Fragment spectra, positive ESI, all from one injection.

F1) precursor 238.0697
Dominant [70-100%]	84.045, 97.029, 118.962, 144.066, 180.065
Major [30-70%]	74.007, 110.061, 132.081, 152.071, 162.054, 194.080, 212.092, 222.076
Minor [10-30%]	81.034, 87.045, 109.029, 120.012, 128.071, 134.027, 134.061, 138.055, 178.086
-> Precursor loses CO2 to 194.080. By mass alone: 152.071 C8H10NO2+, 144.066 C6H10NO3+, 138.055 C7H8NO2+, 132.081 C9H10N+, 128.071 C6H10NO2+, 110.061 C6H8NO+, 109.029 C6H5O2+, 97.029 C5H5O2+, 87.045 C4H7O2+, 84.045 C4H6NO+, 81.034 C5H5O+. RT 5.1 min.

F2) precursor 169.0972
Dominant [70-100%]	70.066 [C4H8N+ (C4H5NO2 lost)], 169.097 [precursor]
Major [30-70%]	110.032
Minor [10-30%]	98.061 [C5H8NO+ (C3H5NO lost)], 109.029 [C6H5O2+ (C2H8N2 lost)], 141.102 [C7H13N2O+ (CO lost)]
Trace [0-10%]	72.045 [C3H6NO+ (C5H7NO lost)], 81.034 [C5H5O+ (C3H8N2O lost)], 82.037, 85.076, 95.050, 96.081 [C6H10N+ (C2H3NO2 lost)], 111.044, 113.108, 123.044, 124.076, 127.039, 128.042, 152.071
-> [M+H]+ of C8H12N2O2; best candidate, uncertain: Cyclo(-Ala-Pro), CC1N=C(O)C2CCCN2C1=O. (p = 0.57). RT 5.0 min.
Possible structures for C8H12N2O2 [M+H]+ (probability): 57% Cyclo(-Ala-Pro), CC1N=C(O)C2CCCN2C1=O; 43% not listed

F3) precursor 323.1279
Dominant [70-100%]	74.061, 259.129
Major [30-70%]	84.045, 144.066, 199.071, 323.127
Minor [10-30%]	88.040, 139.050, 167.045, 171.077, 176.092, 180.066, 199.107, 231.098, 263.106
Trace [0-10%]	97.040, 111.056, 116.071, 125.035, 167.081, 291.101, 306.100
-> By mass alone: 171.077 C7H11N2O3+, 167.081 C8H11N2O2+, 144.066 C6H10NO3+, 139.050 C6H7N2O2+, 125.035 C5H5N2O2+, 116.071 C5H10NO2+, 111.056 C5H7N2O+, 97.040 C4H5N2O+, 88.040 C3H6NO2+, 84.045 C4H6NO+. RT 4.8 min.

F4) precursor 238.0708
Dominant [70-100%]	97.029 [C5H5O2+ (C6H7NO3 lost)], 118.962, 212.092
Major [30-70%]	84.045 [C4H6NO+ (C7H6O4 lost)], 144.066, 152.071 [C8H10NO2+ (C3H2O3 lost)], 180.065 [C9H10NO3+ (C2H2O2 lost)], 222.076
Minor [10-30%]	70.066 [C4H8N+ (C7H4O5 lost)], 74.006, 81.034 [C5H5O+ (C6H7NO4 lost)], 86.061 [C4H8NO+ (C7H4O4 lost)], 87.045 [C4H7O2+ (C7H5NO3 lost)], 90.968, 98.061 [C5H8NO+ (C6H4O4 lost)], 120.012, 128.070, 132.081 [C9H10N+ (C2H2O5 lost)], 134.060 [C8H8NO+ (C3H4O4 lost)], 150.988, 162.055 [C9H8NO2+ (C2H4O3 lost)], 194.081 [C10H12NO3+ (CO2 lost)]
-> Composition C11H12NO5+; not identified further. This ion alone may not settle the call. (p = 0.96). RT 5.3 min.

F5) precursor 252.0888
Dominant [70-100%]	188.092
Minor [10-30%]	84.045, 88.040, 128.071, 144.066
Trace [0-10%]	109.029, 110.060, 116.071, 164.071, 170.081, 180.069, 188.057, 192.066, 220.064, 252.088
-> By mass alone: 144.066 C6H10NO3+, 128.071 C6H10NO2+, 110.060 C6H8NO+, 88.040 C3H6NO2+, 84.045 C4H6NO+. RT 4.2 min.

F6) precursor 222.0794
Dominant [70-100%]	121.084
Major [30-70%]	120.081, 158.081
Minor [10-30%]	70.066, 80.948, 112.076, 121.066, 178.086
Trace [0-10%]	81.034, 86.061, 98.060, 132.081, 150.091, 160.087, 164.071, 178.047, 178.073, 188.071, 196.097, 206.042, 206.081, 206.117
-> Tentative composition C8H16NO4S+. The call may need more than this one scan. RT 4.5 min.

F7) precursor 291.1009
Dominant [70-100%]	84.045 [C4H6NO+], 228.106
Major [30-70%]	101.060 [C5H9O2+ (C6H10N2O3S lost)], 144.066 [C6H10NO3+ (C5H9NO2S lost)], 204.087 [C8H14NO5+ (C3H5NS lost)]
Minor [10-30%]	85.048, 88.040 [C3H6NO2+], 103.039 [C4H7O3+ (C7H12N2O2S lost)], 145.069, 168.084 [C9H14NS+ (C2H5NO5 lost)], 186.076 [C8H12NO4+ (C3H7NOS lost)], 227.103 [C10H15N2O4+ (CH4OS lost)], 232.119 [C10H18NO5+ (CHNS lost)]
Trace [0-10%]	70.066 [C4H8N+], 102.056 [C4H8NO2+ (C7H11NO3S lost)], 113.024 [C5H5O3+ (C6H14N2O2S lost)], 162.076 [C6H12NO4+ (C5H7NOS lost)], 181.073, 196.079 [C10H14NOS+ (CH5NO4 lost)], 232.098, 260.077, 274.092
-> Tentative composition C11H19N2O5S+. (p = 0.65). RT 4.5 min.

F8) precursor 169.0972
Dominant [70-100%]	70.066 [C4H8N+ (C4H5NO2 lost)], 115.087 [C5H11N2O+ (C3H2O lost)]
Minor [10-30%]	71.069, 72.045 [C3H6NO+ (C5H7NO lost)], 72.072, 72.082 [C4H10N+ (C4H3NO2 lost)], 98.060 [C5H8NO+ (C3H5NO lost)], 99.064, 100.076 [C5H10NO+ (C3H3NO lost)], 111.044 [C6H7O2+ (C2H6N2 lost)], 114.055 [C5H8NO2+ (C3H5N lost)], 125.079, 139.059, 146.996
Trace [0-10%]	83.050 [C5H7O+ (C3H6N2O lost)], 86.097 [C5H12N+ (C3HNO2 lost)], 97.065 [C6H9O+ (C2H4N2O lost)], 125.060 [C7H9O2+ (CH4N2 lost)], 126.091 [C7H12NO+ (HNCO lost)], 129.103, 153.075, 153.102
-> Likely formula C8H12N2O2 ([M+H]+, ion C8H13N2O2+). (p = 0.77). RT 5.6 min.
Possible structures for C8H12N2O2 [M+H]+ (probability): 8% Cyclo(-Ala-Pro), CC1N=C(O)C2CCCN2C1=O; 7% N-prop-2-enoylpyrrolidine-2-carboxamide, C=CC(=O)NC(=O)C1CCCN1; 85% not listed

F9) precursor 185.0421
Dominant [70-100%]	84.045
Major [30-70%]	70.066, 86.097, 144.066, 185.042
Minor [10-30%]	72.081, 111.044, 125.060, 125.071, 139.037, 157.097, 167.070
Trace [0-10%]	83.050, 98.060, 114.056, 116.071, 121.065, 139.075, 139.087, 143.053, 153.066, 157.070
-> Precursor loses CH2O2 to 139.037. RT 5.6 min.

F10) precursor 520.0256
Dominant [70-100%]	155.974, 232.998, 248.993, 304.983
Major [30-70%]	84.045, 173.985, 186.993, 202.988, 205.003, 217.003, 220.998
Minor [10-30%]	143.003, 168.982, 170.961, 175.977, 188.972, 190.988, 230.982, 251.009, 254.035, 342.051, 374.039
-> By mass alone: 84.045 C4H6NO+. RT 4.3 min.

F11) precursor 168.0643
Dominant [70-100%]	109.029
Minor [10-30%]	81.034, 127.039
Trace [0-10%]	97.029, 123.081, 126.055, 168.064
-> By mass alone: 127.039 C6H7O3+, 109.029 C6H5O2+, 81.034 C5H5O+. RT 5.0 min.

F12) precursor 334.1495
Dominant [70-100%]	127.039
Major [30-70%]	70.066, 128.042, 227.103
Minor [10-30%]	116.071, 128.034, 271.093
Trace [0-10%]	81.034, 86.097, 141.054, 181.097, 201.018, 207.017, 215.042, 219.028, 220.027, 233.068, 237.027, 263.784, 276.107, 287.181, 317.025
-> By mass alone: 128.034 C5H6NO3+, 127.039 C6H7O3+, 116.071 C5H10NO2+. RT 5.9 min.

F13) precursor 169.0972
Dominant [70-100%]	70.066 [C4H8N+ (C4H5NO2 lost)], 115.087 [C5H11N2O+ (C3H2O lost)]
Minor [10-30%]	71.069, 72.045 [C3H6NO+ (C5H7NO lost)], 72.081 [C4H10N+ (C4H3NO2 lost)], 98.061 [C5H8NO+ (C3H5NO lost)], 100.076 [C5H10NO+ (C3H3NO lost)], 111.044 [C6H7O2+ (C2H6N2 lost)], 114.055 [C5H8NO2+ (C3H5N lost)], 125.079, 126.091 [C7H12NO+ (HNCO lost)], 129.102, 146.996, 153.102
Trace [0-10%]	83.050 [C5H7O+ (C3H6N2O lost)], 86.097 [C5H12N+ (C3HNO2 lost)], 97.065 [C6H9O+ (C2H4N2O lost)], 98.097 [C6H12N+ (C2HNO2 lost)], 100.065, 125.060 [C7H9O2+ (CH4N2 lost)], 139.058, 153.075
-> Likely formula C8H12N2O2 ([M+H]+, ion C8H13N2O2+). (p = 0.76). RT 5.6 min.
Possible structures for C8H12N2O2 [M+H]+ (probability): 8% Cyclo(-Ala-Pro), CC1N=C(O)C2CCCN2C1=O; 7% N-prop-2-enoylpyrrolidine-2-carboxamide, C=CC(=O)NC(=O)C1CCCN1; 85% not listed

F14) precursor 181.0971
Dominant [70-100%]	95.050 [C6H7O+ (C3H6N2O lost)], 123.044 [C7H7O2+ (C2H6N2 lost)], 125.023, 137.060 [C8H9O2+ (CH4N2 lost)], 141.055
Major [30-70%]	81.070 [C6H9+ (C3H4N2O2 lost)], 84.045 [C4H6NO+ (C5H7NO lost)], 109.065 [C7H9O+ (C2H4N2O lost)], 111.044 [C6H7O2+ (C3H6N2 lost)], 112.047, 113.060 [C6H9O2+ (C3H4N2 lost)], 165.054
Minor [10-30%]	70.066 [C4H8N+ (C5H5NO2 lost)], 72.081 [C4H10N+ (C5H3NO2 lost)], 83.050 [C5H7O+ (C4H6N2O lost)], 91.055 [C7H7+ (C2H6N2O2 lost)], 109.029 [C6H5O2+ (C3H8N2 lost)], 125.071 [C6H9N2O+ (C3H4O lost)], 127.075 [C7H11O2+ (C2H2N2 lost)], 137.096, 155.082 [C7H11N2O2+ (C2H2 lost)], 155.118
-> Tentative composition C9H13N2O2+. (p = 0.79). RT 5.5 min.

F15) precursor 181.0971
Dominant [70-100%]	95.050 [C6H7O+ (C3H6N2O lost)], 123.044 [C7H7O2+ (C2H6N2 lost)], 125.023, 137.060 [C8H9O2+ (CH4N2 lost)], 141.055, 153.102 [C8H13N2O+ (CO lost)]
Major [30-70%]	72.081 [C4H10N+ (C5H3NO2 lost)], 81.071 [C6H9+ (C3H4N2O2 lost)], 84.045 [C4H6NO+ (C5H7NO lost)], 109.029 [C6H5O2+ (C3H8N2 lost)], 109.065 [C7H9O+ (C2H4N2O lost)], 111.044 [C6H7O2+ (C3H6N2 lost)], 113.060 [C6H9O2+ (C3H4N2 lost)], 138.091 [C8H12NO+ (HNCO lost)], 155.118, 165.055
Minor [10-30%]	70.066 [C4H8N+ (C5H5NO2 lost)], 81.034 [C5H5O+ (C4H8N2O lost)], 91.055 [C7H7+ (C2H6N2O2 lost)], 110.097 [C7H12N+ (C2HNO2 lost)], 112.047, 127.076 [C7H11O2+ (C2H2N2 lost)]
-> Tentative composition C9H13N2O2+. (p = 0.79). RT 5.6 min.

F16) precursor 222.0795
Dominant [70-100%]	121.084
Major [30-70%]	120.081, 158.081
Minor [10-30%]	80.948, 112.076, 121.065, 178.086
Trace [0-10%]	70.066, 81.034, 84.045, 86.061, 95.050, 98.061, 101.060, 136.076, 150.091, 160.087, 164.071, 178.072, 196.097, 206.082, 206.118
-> Tentative composition C8H16NO4S+. The call may need more than this one scan. RT 4.5 min.

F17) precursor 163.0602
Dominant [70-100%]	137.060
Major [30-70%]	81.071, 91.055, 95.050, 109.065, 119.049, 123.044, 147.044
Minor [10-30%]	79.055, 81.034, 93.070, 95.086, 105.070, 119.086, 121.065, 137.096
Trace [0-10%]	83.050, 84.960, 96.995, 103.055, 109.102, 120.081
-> Tentative composition C6H11O5+. A better scan would help confirm this. Much of the strong signal is not assigned to this ion. RT 5.8 min.

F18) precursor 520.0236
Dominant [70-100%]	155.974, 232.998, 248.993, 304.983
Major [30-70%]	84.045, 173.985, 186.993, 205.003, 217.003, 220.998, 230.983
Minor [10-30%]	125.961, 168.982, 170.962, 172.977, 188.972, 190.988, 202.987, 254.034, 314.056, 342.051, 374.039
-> By mass alone: 84.045 C4H6NO+. RT 4.3 min.

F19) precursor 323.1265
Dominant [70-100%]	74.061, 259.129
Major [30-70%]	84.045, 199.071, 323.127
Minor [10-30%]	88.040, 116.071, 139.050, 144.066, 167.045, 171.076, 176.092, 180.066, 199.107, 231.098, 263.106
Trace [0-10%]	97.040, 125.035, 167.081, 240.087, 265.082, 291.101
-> Precursor loses C2H4O2 to 263.106. By mass alone: 171.076 C7H11N2O3+, 167.081 C8H11N2O2+, 144.066 C6H10NO3+, 139.050 C6H7N2O2+, 125.035 C5H5N2O2+, 116.071 C5H10NO2+, 97.040 C4H5N2O+, 88.040 C3H6NO2+, 84.045 C4H6NO+. RT 4.9 min.

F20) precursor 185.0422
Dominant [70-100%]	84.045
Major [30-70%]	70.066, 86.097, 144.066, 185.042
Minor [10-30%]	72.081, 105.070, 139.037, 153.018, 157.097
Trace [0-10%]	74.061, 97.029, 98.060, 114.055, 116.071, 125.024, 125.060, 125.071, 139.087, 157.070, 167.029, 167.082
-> Precursor loses CH2O2 to 139.037. RT 5.1 min.

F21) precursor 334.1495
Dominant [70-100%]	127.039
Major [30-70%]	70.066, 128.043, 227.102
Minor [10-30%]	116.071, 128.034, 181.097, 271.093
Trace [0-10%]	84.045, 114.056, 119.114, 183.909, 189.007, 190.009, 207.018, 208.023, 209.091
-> By mass alone: 128.034 C5H6NO3+, 127.039 C6H7O3+, 116.071 C5H10NO2+. RT 5.8 min.

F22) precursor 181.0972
Dominant [70-100%]	84.045 [C4H6NO+ (C5H7NO lost)]
Major [30-70%]	125.024, 137.060 [C8H9O2+ (CH4N2 lost)], 141.055, 155.081 [C7H11N2O2+ (C2H2 lost)]
Minor [10-30%]	72.082 [C4H10N+ (C5H3NO2 lost)], 84.960, 95.050 [C6H7O+ (C3H6N2O lost)], 109.065 [C7H9O+ (C2H4N2O lost)], 110.060 [C6H8NO+ (C3H5NO lost)], 111.045 [C6H7O2+ (C3H6N2 lost)], 113.060 [C6H9O2+ (C3H4N2 lost)], 123.044 [C7H7O2+ (C2H6N2 lost)], 138.091 [C8H12NO+ (HNCO lost)], 153.102 [C8H13N2O+ (CO lost)], 155.118, 165.055
Trace [0-10%]	70.066 [C4H8N+ (C5H5NO2 lost)], 81.070 [C6H9+ (C3H4N2O2 lost)], 91.055 [C7H7+ (C2H6N2O2 lost)], 112.048, 127.123
-> Tentative composition C9H13N2O2+. (p = 0.79). RT 5.9 min.

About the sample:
MS platform: Q Exactive
Run details: extract: methanol; run type: medium control
Dataset: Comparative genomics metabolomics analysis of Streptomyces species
